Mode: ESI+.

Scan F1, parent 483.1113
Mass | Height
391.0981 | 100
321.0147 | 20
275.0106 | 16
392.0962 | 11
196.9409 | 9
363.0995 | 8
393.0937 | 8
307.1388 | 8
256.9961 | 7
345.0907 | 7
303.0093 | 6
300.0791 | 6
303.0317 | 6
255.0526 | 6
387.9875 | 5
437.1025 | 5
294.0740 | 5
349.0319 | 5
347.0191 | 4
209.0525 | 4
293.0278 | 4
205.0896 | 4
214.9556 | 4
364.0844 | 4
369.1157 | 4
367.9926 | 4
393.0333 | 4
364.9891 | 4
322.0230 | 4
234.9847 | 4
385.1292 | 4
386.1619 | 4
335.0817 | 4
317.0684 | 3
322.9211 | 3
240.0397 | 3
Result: Ranked ion formulas (unconfirmed): C20H23N2O10S+ (96% of fragment height). Retention 1.1 min.

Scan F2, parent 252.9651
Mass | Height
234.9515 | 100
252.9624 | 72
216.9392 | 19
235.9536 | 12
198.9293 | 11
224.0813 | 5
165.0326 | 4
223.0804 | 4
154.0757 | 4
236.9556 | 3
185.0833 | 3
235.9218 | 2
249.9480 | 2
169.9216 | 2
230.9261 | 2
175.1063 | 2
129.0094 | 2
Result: Reads as inorganic or metal-containing ion. Retention 1.1 min.

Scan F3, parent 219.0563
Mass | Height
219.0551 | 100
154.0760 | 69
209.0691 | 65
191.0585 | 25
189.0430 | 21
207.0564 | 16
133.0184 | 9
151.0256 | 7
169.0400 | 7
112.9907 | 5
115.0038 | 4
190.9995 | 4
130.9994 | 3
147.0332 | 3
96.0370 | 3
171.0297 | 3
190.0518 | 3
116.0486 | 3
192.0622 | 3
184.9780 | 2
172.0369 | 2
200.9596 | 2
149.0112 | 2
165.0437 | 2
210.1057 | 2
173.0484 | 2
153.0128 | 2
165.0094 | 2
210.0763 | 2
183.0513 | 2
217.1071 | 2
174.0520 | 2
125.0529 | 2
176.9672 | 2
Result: Likely calcium adduct ion: CaC7H15O5+. This scan alone may not settle the call. Retention 1.2 min.

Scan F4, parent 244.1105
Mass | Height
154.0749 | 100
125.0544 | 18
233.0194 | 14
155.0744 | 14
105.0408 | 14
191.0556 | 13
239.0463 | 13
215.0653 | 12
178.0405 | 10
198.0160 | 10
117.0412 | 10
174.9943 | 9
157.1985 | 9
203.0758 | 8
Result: Ranked ion formulas (unconfirmed): C11H19NO3P+ (44% of fragment height). Retention 1.0 min.

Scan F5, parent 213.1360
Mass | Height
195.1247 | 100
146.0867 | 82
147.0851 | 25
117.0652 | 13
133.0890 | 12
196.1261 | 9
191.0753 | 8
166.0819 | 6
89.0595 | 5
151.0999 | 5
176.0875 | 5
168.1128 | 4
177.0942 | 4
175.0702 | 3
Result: Precursor loses H2O to 195.1247. Retention 1.0 min.

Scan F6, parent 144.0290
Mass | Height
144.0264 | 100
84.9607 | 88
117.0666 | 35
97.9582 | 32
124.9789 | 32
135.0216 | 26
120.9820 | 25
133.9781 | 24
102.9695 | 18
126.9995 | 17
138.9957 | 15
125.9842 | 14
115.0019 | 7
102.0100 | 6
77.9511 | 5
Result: Reads as inorganic or metal-containing ion. This scan alone may not settle the call. Retention 1.1 min.

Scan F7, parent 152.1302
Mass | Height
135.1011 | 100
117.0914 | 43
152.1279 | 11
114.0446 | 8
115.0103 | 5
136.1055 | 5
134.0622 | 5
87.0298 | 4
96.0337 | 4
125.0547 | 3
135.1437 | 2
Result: Ion C6H18NO3+, likely [M+NH4]+ of C6H14O3; structure open. This scan alone may not settle the call. Retention 0.9 min.
Peak formulas, by exact mass: 117.0914 = C6H13O2+ (H2O + NH3 lost) | 135.1011 = C6H15O3+ (NH3 lost) | 152.1279 = precursor
Ranked candidates for C6H14O3 [M+NH4]+: 2-(2-Ethoxyethoxy)ethanol, CCOCCOCCO, p=0.25 | 1,1'-oxydi-2-propanol, CC(O)COCC(C)O, p=0.05 | 3-(3-hydroxypropoxy)propan-1-ol, OCCCOCCCO, p=0.04 | something else, p=0.66

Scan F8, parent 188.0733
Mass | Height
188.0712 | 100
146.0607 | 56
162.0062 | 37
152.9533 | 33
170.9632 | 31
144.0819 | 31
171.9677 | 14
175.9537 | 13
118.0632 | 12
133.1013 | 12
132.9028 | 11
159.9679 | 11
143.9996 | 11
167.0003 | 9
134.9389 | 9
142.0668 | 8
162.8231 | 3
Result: Precursor loses CO2 to 144.0819, CH2O2 to 142.0668. Retention 1.2 min.

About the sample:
Source: Homo sapiens
Acquired on: maXis
Run details: method: C18 reverse phase, ESI positive, maXis; extract: ethanol-water 1:1; clinical group: healthy; material: facial skin swab
Project: Shiseido skin samples
Repository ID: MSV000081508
